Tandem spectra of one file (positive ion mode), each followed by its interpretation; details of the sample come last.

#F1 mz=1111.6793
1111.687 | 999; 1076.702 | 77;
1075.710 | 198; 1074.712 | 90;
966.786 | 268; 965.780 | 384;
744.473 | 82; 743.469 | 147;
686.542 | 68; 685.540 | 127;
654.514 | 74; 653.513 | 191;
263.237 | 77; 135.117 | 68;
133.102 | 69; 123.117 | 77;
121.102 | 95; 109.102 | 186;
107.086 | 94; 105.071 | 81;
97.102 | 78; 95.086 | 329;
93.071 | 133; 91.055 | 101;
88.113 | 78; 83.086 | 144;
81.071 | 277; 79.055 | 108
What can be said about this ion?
Neutral losses: HCl to 1075.710. By mass alone: 135.117 C10H15+, 133.102 C10H13+, 123.117 C9H15+, 121.102 C9H13+, 109.102 C8H13+, 107.086 C8H11+, 105.071 C8H9+, 97.102 C7H13+, 95.086 C7H11+, 93.071 C7H9+, 91.055 C7H7+, 88.113 C5H14N+, 83.086 C6H11+, 81.071 C6H9+, 79.055 C6H7+. It comes off at 15.2 min.

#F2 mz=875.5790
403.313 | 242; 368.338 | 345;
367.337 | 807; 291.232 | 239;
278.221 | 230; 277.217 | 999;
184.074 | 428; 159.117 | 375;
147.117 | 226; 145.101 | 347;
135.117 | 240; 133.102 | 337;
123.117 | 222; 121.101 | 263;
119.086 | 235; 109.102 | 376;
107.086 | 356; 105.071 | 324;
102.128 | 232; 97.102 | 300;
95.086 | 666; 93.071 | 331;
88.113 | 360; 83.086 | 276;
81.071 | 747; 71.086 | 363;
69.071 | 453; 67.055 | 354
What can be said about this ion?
By mass alone: 135.117 C10H15+, 133.102 C10H13+, 123.117 C9H15+, 121.101 C9H13+, 119.086 C9H11+, 109.102 C8H13+, 107.086 C8H11+, 105.071 C8H9+, 102.128 C6H16N+, 97.102 C7H13+, 95.086 C7H11+, 93.071 C7H9+, 88.113 C5H14N+, 83.086 C6H11+, 81.071 C6H9+, 71.086 C5H11+, 69.071 C5H9+, 67.055 C5H7+. It comes off at 15.2 min.

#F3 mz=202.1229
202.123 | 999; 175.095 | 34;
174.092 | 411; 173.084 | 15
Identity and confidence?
Tentatively 6-ethoxy-2,4-dimethylquinoline, CCOc1ccc2nc(C)cc(C)c2c1 (C13H15NO, [M+H]+). Estimated probability 0.67. It comes off at 15.2 min.
Candidates for C13H15NO [M+H]+, with the chance of each: 6-ethoxy-2,4-dimethylquinoline, CCOc1ccc2nc(C)cc(C)c2c1 67% | other 33%
Assigned peaks: 202.123 C13H16NO+ (precursor) | 174.092 C11H12NO+ (C2H4 lost)

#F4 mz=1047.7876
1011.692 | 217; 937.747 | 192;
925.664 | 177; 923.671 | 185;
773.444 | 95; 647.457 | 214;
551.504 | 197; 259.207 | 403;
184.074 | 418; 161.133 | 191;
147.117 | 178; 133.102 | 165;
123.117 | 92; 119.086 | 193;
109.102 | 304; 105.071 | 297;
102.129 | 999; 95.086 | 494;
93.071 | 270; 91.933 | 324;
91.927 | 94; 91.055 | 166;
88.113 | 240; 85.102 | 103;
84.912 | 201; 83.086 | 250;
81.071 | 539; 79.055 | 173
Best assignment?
By mass alone: 133.102 C10H13+, 123.117 C9H15+, 119.086 C9H11+, 109.102 C8H13+, 105.071 C8H9+, 102.129 C6H16N+, 95.086 C7H11+, 93.071 C7H9+, 91.055 C7H7+, 88.113 C5H14N+, 85.102 C6H13+, 83.086 C6H11+, 81.071 C6H9+, 79.055 C6H7+. It comes off at 15.2 min.

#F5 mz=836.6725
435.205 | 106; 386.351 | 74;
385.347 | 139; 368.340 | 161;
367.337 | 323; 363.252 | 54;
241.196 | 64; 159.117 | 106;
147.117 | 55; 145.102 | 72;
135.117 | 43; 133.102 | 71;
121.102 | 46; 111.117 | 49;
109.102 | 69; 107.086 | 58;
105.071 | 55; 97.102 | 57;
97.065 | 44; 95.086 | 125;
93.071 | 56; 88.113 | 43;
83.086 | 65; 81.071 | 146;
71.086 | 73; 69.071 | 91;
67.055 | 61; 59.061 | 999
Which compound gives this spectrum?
Tentative composition C51H91NNaO6+. This ion alone may not settle the call. It comes off at 15.2 min.

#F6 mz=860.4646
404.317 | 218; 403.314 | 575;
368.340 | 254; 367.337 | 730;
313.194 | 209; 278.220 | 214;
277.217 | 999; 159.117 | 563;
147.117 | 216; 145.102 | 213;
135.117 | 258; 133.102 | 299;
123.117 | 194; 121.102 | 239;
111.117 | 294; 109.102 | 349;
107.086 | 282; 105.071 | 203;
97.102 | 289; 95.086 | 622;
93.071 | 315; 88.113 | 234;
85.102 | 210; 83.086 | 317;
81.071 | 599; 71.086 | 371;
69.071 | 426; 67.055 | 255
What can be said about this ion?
By mass alone: 159.117 C12H15+, 147.117 C11H15+, 145.102 C11H13+, 135.117 C10H15+, 133.102 C10H13+, 123.117 C9H15+, 121.102 C9H13+, 111.117 C8H15+, 109.102 C8H13+, 107.086 C8H11+, 105.071 C8H9+, 97.102 C7H13+, 95.086 C7H11+, 93.071 C7H9+, 88.113 C5H14N+, 85.102 C6H13+, 83.086 C6H11+, 81.071 C6H9+, 71.086 C5H11+, 69.071 C5H9+, 67.055 C5H7+. It comes off at 15.2 min.

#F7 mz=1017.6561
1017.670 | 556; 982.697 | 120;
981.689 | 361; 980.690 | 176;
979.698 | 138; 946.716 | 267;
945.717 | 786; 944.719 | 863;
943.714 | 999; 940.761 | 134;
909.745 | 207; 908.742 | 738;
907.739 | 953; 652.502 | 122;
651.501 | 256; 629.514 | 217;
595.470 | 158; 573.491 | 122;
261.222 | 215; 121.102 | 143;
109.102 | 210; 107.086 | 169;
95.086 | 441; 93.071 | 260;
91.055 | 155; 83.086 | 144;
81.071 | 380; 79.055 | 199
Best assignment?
Neutral losses: HCl to 981.689. By mass alone: 121.102 C9H13+, 109.102 C8H13+, 107.086 C8H11+, 95.086 C7H11+, 93.071 C7H9+, 91.055 C7H7+, 83.086 C6H11+, 81.071 C6H9+, 79.055 C6H7+. It comes off at 15.2 min.

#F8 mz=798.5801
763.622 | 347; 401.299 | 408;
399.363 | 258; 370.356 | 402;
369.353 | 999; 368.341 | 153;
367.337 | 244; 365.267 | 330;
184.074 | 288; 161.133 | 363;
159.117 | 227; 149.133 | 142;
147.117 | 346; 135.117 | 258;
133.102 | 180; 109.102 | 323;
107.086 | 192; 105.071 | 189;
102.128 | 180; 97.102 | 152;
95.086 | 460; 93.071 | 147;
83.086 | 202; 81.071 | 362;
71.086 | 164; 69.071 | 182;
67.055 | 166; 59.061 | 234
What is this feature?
By mass alone: 161.133 C12H17+, 149.133 C11H17+, 147.117 C11H15+, 135.117 C10H15+, 133.102 C10H13+, 109.102 C8H13+, 107.086 C8H11+, 105.071 C8H9+, 102.128 C6H16N+, 97.102 C7H13+, 95.086 C7H11+, 93.071 C7H9+, 83.086 C6H11+, 81.071 C6H9+, 71.086 C5H11+, 69.071 C5H9+, 67.055 C5H7+, 59.061 C2H7N2+. It comes off at 15.2 min.

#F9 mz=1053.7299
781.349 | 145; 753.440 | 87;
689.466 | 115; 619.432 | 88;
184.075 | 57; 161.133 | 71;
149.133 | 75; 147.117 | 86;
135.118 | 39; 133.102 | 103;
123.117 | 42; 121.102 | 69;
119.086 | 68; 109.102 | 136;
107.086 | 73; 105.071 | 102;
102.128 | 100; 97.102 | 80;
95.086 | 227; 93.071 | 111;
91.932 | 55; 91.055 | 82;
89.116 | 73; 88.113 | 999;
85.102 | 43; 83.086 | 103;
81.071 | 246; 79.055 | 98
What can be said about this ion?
By mass alone: 149.133 C11H17+, 133.102 C10H13+, 121.102 C9H13+, 119.086 C9H11+, 109.102 C8H13+, 107.086 C8H11+, 105.071 C8H9+, 102.128 C6H16N+, 97.102 C7H13+, 95.086 C7H11+, 93.071 C7H9+, 91.055 C7H7+, 88.113 C5H14N+, 83.086 C6H11+, 81.071 C6H9+, 79.055 C6H7+. It comes off at 15.3 min.

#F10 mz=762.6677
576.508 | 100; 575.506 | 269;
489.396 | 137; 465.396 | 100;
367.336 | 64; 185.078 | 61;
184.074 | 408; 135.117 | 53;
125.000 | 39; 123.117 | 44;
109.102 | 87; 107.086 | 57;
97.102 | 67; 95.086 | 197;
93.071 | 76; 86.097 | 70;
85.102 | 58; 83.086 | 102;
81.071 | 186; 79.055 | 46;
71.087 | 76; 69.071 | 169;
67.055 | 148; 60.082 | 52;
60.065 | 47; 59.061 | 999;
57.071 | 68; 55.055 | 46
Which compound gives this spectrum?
By mass alone: 135.117 C10H15+, 109.102 C8H13+, 107.086 C8H11+, 97.102 C7H13+, 95.086 C7H11+, 93.071 C7H9+, 86.097 C5H12N+, 85.102 C6H13+, 83.086 C6H11+, 81.071 C6H9+, 71.087 C5H11+, 69.071 C5H9+, 67.055 C5H7+, 60.082 C3H10N+, 59.061 C2H7N2+, 57.071 C4H9+. It comes off at 15.3 min.

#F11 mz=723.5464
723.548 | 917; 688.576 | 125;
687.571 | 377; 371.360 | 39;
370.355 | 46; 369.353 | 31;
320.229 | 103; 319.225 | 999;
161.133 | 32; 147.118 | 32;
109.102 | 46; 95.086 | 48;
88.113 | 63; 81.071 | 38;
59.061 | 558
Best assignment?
Neutral losses: HCl to 687.571. By mass alone: 88.113 C5H14N+, 59.061 C2H7N2+. It comes off at 15.3 min.

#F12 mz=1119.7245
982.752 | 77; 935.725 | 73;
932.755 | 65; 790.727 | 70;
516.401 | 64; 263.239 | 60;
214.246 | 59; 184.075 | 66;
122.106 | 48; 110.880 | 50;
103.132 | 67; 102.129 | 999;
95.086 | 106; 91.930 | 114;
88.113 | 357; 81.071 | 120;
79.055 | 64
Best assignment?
By mass alone: 102.129 C6H16N+, 95.086 C7H11+, 88.113 C5H14N+, 81.071 C6H9+, 79.055 C6H7+. It comes off at 15.3 min.

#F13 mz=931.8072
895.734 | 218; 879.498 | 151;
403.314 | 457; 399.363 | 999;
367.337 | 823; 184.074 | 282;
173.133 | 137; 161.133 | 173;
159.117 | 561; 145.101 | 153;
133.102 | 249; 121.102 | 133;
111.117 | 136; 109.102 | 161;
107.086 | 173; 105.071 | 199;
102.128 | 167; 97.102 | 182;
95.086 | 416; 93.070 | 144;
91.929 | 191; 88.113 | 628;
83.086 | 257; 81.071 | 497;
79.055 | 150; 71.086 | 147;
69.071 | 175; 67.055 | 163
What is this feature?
Tentative composition C57H107N2O7+. This ion alone may not settle the call. Estimated probability 0.83. It comes off at 15.3 min.
Assigned peaks: 403.314 C28H39N2+ | 173.133 C13H17+ | 161.133 C12H17+ | 159.117 C12H15+ | 145.101 C11H13+ | 133.102 C10H13+ | 121.102 C9H13+ | 111.117 C8H15+ | 109.102 C8H13+ | 107.086 C8H11+ | 105.071 C8H9+ | 102.128 C6H16N+ | 97.102 C7H13+ | 95.086 C7H11+ | 93.070 C7H9+ | 88.113 C5H14N+ | 83.086 C6H11+ | 81.071 C6H9+ | 79.055 C6H7+ | 71.086 C5H11+ | 69.071 C5H9+ | 67.055 C5H7+

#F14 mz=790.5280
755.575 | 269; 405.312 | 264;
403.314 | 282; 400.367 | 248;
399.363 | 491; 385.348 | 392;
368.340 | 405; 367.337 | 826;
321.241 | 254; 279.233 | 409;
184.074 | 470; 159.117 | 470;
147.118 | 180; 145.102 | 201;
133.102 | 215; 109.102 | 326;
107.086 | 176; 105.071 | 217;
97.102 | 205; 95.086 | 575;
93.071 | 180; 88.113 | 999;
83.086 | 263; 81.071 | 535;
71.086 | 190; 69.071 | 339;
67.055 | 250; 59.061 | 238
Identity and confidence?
By mass alone: 159.117 C12H15+, 147.118 C11H15+, 145.102 C11H13+, 133.102 C10H13+, 109.102 C8H13+, 107.086 C8H11+, 105.071 C8H9+, 97.102 C7H13+, 95.086 C7H11+, 93.071 C7H9+, 88.113 C5H14N+, 83.086 C6H11+, 81.071 C6H9+, 71.086 C5H11+, 69.071 C5H9+, 67.055 C5H7+, 59.061 C2H7N2+. It comes off at 15.3 min.

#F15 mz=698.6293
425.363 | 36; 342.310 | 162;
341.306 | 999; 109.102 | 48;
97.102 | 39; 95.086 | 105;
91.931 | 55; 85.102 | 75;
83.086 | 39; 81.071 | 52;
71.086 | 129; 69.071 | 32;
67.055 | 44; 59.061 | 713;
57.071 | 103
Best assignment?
Tentative composition C42H84NO6+. Estimated probability 0.54. It comes off at 15.3 min.
Assigned peaks: 341.306 C21H41O3+ | 109.102 C8H13+ | 95.086 C7H11+ | 85.102 C6H13+ | 81.071 C6H9+ | 71.086 C5H11+ | 67.055 C5H7+ | 57.071 C4H9+

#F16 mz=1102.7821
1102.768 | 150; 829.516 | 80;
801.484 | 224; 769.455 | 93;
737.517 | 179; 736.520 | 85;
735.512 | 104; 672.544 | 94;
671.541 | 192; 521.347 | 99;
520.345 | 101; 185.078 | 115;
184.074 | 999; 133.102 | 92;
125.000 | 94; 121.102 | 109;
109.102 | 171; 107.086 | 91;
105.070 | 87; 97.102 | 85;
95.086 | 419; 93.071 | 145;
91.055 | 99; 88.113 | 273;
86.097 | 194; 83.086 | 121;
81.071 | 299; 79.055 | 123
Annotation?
By mass alone: 133.102 C10H13+, 121.102 C9H13+, 109.102 C8H13+, 107.086 C8H11+, 105.070 C8H9+, 97.102 C7H13+, 95.086 C7H11+, 93.071 C7H9+, 91.055 C7H7+, 88.113 C5H14N+, 86.097 C5H12N+, 83.086 C6H11+, 81.071 C6H9+, 79.055 C6H7+. It comes off at 15.3 min.

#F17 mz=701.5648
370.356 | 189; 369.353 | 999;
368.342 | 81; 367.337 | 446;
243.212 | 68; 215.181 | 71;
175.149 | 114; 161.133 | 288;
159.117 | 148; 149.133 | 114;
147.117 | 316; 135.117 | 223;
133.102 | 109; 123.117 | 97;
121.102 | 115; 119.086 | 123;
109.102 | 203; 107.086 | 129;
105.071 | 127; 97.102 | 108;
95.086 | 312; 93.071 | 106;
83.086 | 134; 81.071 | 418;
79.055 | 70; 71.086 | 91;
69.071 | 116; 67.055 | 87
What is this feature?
By mass alone: 161.133 C12H17+, 159.117 C12H15+, 149.133 C11H17+, 147.117 C11H15+, 135.117 C10H15+, 133.102 C10H13+, 123.117 C9H15+, 121.102 C9H13+, 119.086 C9H11+, 109.102 C8H13+, 107.086 C8H11+, 105.071 C8H9+, 97.102 C7H13+, 95.086 C7H11+, 93.071 C7H9+, 83.086 C6H11+, 81.071 C6H9+, 79.055 C6H7+, 71.086 C5H11+, 69.071 C5H9+, 67.055 C5H7+. It comes off at 15.3 min.

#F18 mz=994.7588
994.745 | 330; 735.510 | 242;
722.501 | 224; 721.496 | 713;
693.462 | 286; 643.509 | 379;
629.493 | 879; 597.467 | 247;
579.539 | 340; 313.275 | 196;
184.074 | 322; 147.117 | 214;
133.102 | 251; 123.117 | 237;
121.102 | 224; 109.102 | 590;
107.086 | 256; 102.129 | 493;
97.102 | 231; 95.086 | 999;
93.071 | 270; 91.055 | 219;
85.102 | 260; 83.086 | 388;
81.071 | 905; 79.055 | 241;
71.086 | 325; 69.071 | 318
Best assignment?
By mass alone: 147.117 C11H15+, 133.102 C10H13+, 123.117 C9H15+, 121.102 C9H13+, 109.102 C8H13+, 107.086 C8H11+, 102.129 C6H16N+, 97.102 C7H13+, 95.086 C7H11+, 93.071 C7H9+, 91.055 C7H7+, 85.102 C6H13+, 83.086 C6H11+, 81.071 C6H9+, 79.055 C6H7+, 71.086 C5H11+, 69.071 C5H9+. It comes off at 15.3 min.

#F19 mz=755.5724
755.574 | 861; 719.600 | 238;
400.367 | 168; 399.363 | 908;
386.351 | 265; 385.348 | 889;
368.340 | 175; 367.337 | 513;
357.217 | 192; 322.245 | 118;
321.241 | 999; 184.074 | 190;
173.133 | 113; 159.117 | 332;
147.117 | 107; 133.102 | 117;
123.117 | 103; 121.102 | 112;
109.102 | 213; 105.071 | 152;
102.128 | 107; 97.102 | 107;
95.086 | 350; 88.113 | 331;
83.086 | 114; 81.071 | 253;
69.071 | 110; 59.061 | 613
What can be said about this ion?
Neutral losses: HCl to 719.600. By mass alone: 133.102 C10H13+, 123.117 C9H15+, 121.102 C9H13+, 109.102 C8H13+, 105.071 C8H9+, 102.128 C6H16N+, 97.102 C7H13+, 95.086 C7H11+, 88.113 C5H14N+, 83.086 C6H11+, 81.071 C6H9+, 69.071 C5H9+, 59.061 C2H7N2+. Tentative formulas, best first: C42H80N2O7P+ 0.10. It comes off at 15.3 min.

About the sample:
Species: Homo sapiens
MS platform: Q-Exactive
Preparation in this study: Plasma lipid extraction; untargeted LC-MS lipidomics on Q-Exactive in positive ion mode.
Method: positive mode LC-MS, Q-Exactive
Clinical group: normal control
Material: plasma
Dataset: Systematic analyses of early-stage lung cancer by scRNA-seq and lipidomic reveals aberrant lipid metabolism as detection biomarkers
